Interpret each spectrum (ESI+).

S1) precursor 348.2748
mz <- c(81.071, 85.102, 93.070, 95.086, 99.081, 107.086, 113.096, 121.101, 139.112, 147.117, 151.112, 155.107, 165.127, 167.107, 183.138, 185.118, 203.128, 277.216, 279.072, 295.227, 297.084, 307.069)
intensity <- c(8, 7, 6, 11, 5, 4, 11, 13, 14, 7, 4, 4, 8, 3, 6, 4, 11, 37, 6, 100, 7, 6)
ion <- c("C6H9+", "C6H13+", "C7H9+", "C7H11+", "C6H11O+", "C8H11+", "C7H13O+", "C9H13+", "C9H15O+", "C11H15+", "C10H15O+", "C9H15O2+", "C11H17O+", NA, "C11H19O2+", NA, "C10H19O4+", "C18H29O2+ (H9NO3 lost)", NA, "C18H31O3+ (2 H2O + NH3 lost)", NA, NA)
Annotation?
Tentatively the lipid FA 18:1;O3 (C18H34O5, [M+NH4]+). (p = 0.57). RT = 5.7 min

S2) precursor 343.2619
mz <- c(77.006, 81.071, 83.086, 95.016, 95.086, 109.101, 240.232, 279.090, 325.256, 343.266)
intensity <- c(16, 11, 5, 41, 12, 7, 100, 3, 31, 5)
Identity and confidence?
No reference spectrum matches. Formula: undetermined. Low-mass fragments fit 109.101 C8H13+, 95.086 C7H11+, 81.071 C6H9+. RT = 5.7 min

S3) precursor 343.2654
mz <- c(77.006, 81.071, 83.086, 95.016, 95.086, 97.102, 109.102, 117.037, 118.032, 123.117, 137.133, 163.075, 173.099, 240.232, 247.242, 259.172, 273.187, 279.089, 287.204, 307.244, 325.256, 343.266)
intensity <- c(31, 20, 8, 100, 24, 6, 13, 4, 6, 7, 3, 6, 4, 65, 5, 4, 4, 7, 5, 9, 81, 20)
ion <- c("C2H5OS+", "C6H9+", "C6H11+", "C2H7O2S+", "C7H11+", "C7H13+", "C8H13+", NA, NA, "C9H15+", NA, NA, NA, NA, "C18H31+ (C2H8O2S lost)", NA, NA, NA, "C16H31O2S+ (C4H8 lost)", NA, "C20H37OS+ (H2O lost)", "C20H39O2S+ (precursor)")
Identity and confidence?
Likely formula C20H38O2S ([M+H]+, ion C20H39O2S+). (p = 0.74). RT = 5.7 min.
Ranked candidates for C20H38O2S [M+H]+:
  CCCCCC=CCC=CCCCCCCCCS(=O)CCO (in silico) (0.18)
  something else (0.82)

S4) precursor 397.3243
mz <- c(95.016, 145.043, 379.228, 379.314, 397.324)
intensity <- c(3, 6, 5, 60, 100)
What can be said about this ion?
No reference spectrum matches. Candidate ion formulas, none certain: C23H45N2OS+ 0.16. Neutral losses: H2O to 379.314. RT = 5.7 min

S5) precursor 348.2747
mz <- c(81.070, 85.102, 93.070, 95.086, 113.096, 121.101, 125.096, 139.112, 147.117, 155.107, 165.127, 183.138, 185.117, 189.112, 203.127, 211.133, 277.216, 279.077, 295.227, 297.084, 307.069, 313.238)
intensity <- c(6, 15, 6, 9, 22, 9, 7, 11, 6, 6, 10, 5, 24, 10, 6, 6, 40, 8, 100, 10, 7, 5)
ion <- c("C6H9+", "C6H13+", "C7H9+", "C7H11+", "C7H13O+", "C9H13+", "C8H13O+", "C9H15O+", "C11H15+", "C9H15O2+", "C11H17O+", "C11H19O2+", "C10H17O3+", "C9H17O4+", "C10H19O4+", NA, "C18H29O2+ (H9NO3 lost)", NA, "C18H31O3+ (2 H2O + NH3 lost)", NA, NA, "C18H33O4+ (H2O + NH3 lost)")
Annotation?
Tentatively the lipid FA 18:1;O3 (C18H34O5, [M+NH4]+). (p = 0.58). RT = 5.7 min

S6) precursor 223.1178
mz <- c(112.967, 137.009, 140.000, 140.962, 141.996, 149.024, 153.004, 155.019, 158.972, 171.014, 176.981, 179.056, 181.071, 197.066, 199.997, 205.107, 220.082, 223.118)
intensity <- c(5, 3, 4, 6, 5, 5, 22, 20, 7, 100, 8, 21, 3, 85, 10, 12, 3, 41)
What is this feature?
Best ion formula, uncertain: C9H19O6+. This spectrum alone may not be enough to confirm it. Much of the strong signal is not assigned to this ion. RT = 5.7 min

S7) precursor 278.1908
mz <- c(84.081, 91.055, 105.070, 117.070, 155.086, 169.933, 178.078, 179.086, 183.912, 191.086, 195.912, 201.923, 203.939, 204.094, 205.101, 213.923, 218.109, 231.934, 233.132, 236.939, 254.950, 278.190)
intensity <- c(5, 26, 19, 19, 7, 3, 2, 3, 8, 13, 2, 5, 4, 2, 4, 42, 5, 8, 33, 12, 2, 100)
ion <- c("C5H10N+", "C7H7+", "C8H9+", "C9H9+", "C12H11+", NA, NA, "C14H11+ (C6H13N lost)", NA, "C15H11+ (C5H13N lost)", NA, NA, NA, NA, "C16H13+ (C4H11N lost)", NA, "C17H14+•", NA, "C18H17+ (C2H7N lost)", NA, NA, "C20H24N+ (precursor)")
What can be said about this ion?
The ion is C20H24N+. Class: Dibenzocycloheptenes. (p = 1.00). RT = 5.8 min

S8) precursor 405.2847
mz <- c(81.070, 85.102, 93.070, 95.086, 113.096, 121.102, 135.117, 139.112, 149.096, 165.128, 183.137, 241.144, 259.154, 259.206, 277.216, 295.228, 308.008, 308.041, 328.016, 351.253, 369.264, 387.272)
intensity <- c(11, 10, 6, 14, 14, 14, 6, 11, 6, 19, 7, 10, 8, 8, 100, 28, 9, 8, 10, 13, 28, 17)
ion <- c("C6H9+", "C6H13+", "C7H9+", "C7H11+", "C7H13O+", "C9H13+", "C10H15+", "C9H15O+", "C10H13O+", "C11H17O+", NA, NA, "C13H23O5+", "C18H27O+", "C18H29O2+", "C18H31O3+", NA, NA, NA, "C21H35O4+ (3 H2O lost)", "C21H37O5+ (2 H2O lost)", NA)
Identity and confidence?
Tentatively the lipid MG 18:1;O3 (C21H40O7, [M+H]+). (p = 0.52). RT = 5.8 min

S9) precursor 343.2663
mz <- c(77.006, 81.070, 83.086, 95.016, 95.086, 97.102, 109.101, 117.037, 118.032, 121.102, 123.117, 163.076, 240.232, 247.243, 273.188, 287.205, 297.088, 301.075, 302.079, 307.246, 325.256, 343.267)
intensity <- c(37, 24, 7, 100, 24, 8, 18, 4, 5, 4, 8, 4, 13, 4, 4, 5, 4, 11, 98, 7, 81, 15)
ion <- c("C2H5OS+", "C6H9+", "C6H11+", "C2H7O2S+", "C7H11+", "C7H13+", "C8H13+", "C5H9OS+", NA, "C9H13+", "C9H15+", NA, NA, "C18H31+ (C2H8O2S lost)", NA, "C16H31O2S+ (C4H8 lost)", NA, NA, NA, "C20H35S+ (2 H2O lost)", "C20H37OS+ (H2O lost)", "C20H39O2S+ (precursor)")
Which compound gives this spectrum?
Likely formula C20H38O2S ([M+H]+, ion C20H39O2S+). (p = 0.73). RT = 5.8 min.
Ranked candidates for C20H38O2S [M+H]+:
  CCCCCC=CCC=CCCCCCCCCS(=O)CCO (in silico) (0.18)
  something else (0.82)

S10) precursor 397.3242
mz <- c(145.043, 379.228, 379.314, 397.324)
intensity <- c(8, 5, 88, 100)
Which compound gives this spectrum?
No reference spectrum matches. Candidate ion formulas, none certain: C23H45N2OS+ 0.20. Neutral losses: H2O to 379.314. RT = 5.8 min

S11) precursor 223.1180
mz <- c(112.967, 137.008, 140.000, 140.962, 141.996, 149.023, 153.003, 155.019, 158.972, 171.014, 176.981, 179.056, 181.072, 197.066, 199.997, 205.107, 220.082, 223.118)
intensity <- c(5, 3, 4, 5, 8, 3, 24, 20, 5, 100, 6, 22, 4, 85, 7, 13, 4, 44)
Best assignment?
Best ion formula, uncertain: C9H19O6+. This spectrum alone may not be enough to confirm it. Much of the strong signal is not assigned to this ion. RT = 5.8 min

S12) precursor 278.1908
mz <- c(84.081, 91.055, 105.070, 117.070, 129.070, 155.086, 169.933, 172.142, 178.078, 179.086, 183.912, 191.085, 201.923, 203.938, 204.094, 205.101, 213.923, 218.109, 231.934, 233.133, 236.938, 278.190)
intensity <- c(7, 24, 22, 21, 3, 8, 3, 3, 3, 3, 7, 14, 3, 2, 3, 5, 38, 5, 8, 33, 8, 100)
ion <- c("C5H10N+", "C7H7+", "C8H9+", "C9H9+", "C10H9+", "C12H11+", NA, NA, NA, "C14H11+ (C6H13N lost)", NA, "C15H11+ (C5H13N lost)", NA, NA, NA, "C16H13+ (C4H11N lost)", NA, "C17H14+•", NA, "C18H17+ (C2H7N lost)", NA, "C20H24N+ (precursor)")
Annotation?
The ion is C20H24N+. Class: Dibenzocycloheptenes. (p = 1.00). RT = 5.9 min

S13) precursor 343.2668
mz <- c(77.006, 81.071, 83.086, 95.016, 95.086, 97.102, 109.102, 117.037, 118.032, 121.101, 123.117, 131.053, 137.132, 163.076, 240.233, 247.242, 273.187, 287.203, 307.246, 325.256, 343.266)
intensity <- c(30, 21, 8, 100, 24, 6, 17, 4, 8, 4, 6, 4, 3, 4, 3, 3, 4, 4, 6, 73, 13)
ion <- c("C2H5OS+", "C6H9+", "C6H11+", "C2H7O2S+", "C7H11+", "C7H13+", "C8H13+", "C5H9OS+", NA, NA, "C9H15+", NA, NA, NA, NA, NA, NA, NA, "C20H35S+ (2 H2O lost)", "C20H37OS+ (H2O lost)", "C20H39O2S+ (precursor)")
Annotation?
Likely formula C20H38O2S ([M+H]+, ion C20H39O2S+). (p = 0.76). RT = 5.9 min.
Ranked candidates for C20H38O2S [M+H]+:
  CCCCCC=CCC=CCCCCCCCCS(=O)CCO (in silico) (0.18)
  something else (0.82)

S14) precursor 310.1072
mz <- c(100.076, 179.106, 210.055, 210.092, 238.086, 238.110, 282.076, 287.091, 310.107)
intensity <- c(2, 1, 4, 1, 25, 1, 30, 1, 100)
ion <- c(NA, NA, "C13H8NO2+", NA, "C15H12NO2+ (C3H4O2 lost)", NA, "C16H12NO4+ (C2H4 lost)", NA, "C18H16NO4+ (precursor)")
Identity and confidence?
Best ion formula, uncertain: C18H16NO4+. (p = 0.58). RT = 6.0 min

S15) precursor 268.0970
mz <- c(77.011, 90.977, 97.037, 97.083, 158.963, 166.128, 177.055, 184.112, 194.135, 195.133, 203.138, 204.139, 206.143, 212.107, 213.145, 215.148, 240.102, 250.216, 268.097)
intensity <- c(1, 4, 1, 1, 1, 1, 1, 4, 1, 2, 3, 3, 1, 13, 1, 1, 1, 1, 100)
ion <- c(NA, NA, NA, NA, NA, NA, "C10H9O3+ (C6H5N lost)", "C13H14N+ (C3O3 lost)", NA, NA, NA, NA, NA, "C14H14NO+ (C2O2 lost)", NA, NA, "C15H14NO2+ (CO lost)", NA, "C16H14NO3+ (precursor)")
Best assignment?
Best ion formula, uncertain: C16H14NO3+. (p = 0.64). RT = 6.0 min.
Ranked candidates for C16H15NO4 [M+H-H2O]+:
  Coumarin 343, O=C(O)c1cc2cc3c4c(c2oc1=O)CCCN4CCC3 (0.30)
  something else (0.70)

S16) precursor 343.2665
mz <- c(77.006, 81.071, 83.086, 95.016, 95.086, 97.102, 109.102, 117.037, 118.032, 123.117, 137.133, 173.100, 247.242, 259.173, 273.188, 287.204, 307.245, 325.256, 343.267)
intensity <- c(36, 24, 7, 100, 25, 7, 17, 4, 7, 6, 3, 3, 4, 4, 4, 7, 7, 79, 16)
ion <- c("C2H5OS+", "C6H9+", "C6H11+", "C2H7O2S+", "C7H11+", "C7H13+", "C8H13+", NA, NA, "C9H15+", NA, NA, "C18H31+ (C2H8O2S lost)", NA, NA, "C16H31O2S+ (C4H8 lost)", "C20H35S+ (2 H2O lost)", "C20H37OS+ (H2O lost)", "C20H39O2S+ (precursor)")
Which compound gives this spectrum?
Likely formula C20H38O2S ([M+H]+, ion C20H39O2S+). (p = 0.76). RT = 6.0 min.
Ranked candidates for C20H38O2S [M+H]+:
  CCCCCC=CCC=CCCCCCCCCS(=O)CCO (in silico) (0.18)
  something else (0.82)

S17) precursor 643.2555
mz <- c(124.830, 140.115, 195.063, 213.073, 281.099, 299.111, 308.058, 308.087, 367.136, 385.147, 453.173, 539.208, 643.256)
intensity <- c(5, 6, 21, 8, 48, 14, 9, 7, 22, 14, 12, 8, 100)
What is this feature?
The ion is C28H44NaO15+. RT = 6.0 min

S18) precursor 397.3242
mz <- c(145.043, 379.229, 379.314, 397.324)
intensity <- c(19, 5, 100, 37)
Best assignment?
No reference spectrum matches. Candidate ion formulas, none certain: C23H45N2OS+ 0.15. Neutral losses: H2O to 379.314. RT = 6.0 min

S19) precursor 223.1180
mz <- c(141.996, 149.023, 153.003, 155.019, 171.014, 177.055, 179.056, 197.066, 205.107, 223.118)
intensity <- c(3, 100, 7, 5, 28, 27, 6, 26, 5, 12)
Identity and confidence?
Best ion formula, uncertain: C9H19O6+. This spectrum alone may not be enough to confirm it. Much of the strong signal is not assigned to this ion. RT = 6.0 min

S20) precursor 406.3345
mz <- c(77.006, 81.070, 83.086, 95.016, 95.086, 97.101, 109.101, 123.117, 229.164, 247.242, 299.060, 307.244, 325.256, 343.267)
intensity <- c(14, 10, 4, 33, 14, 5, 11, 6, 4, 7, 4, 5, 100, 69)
ion <- c("C2H5OS+", "C6H9+", "C6H11+", "C2H7O2S+", "C7H11+", "C7H13+", "C8H13+", "C9H15+", NA, NA, NA, NA, "C20H37OS+ (C2H11NO2 lost)", "C20H39O2S+ (C2H9NO lost)")
What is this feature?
Best ion formula, uncertain: C22H48NO3S+. (p = 0.53). RT = 6.1 min

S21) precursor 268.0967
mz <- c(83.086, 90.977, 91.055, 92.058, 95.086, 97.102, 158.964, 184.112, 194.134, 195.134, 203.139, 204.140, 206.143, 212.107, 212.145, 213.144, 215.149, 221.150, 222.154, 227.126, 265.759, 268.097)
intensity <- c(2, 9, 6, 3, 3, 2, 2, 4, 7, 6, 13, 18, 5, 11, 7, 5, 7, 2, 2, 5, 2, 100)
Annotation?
Best ion formula, uncertain: C16H14NO3+. RT = 6.1 min

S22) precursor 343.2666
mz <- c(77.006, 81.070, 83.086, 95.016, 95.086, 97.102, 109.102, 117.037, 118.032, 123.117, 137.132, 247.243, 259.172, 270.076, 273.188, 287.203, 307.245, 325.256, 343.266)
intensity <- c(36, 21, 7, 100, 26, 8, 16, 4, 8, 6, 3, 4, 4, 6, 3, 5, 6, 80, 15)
ion <- c("C2H5OS+", "C6H9+", "C6H11+", "C2H7O2S+", "C7H11+", "C7H13+", "C8H13+", NA, NA, "C9H15+", NA, "C18H31+ (C2H8O2S lost)", NA, NA, NA, NA, "C20H35S+ (2 H2O lost)", "C20H37OS+ (H2O lost)", "C20H39O2S+ (precursor)")
Annotation?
Likely formula C20H38O2S ([M+H]+, ion C20H39O2S+). (p = 0.75). RT = 6.1 min.
Ranked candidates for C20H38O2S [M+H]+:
  CCCCCC=CCC=CCCCCCCCCS(=O)CCO (in silico) (0.18)
  something else (0.82)

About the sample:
MS platform: Q Exactive
Run type: pooled QC
Dataset: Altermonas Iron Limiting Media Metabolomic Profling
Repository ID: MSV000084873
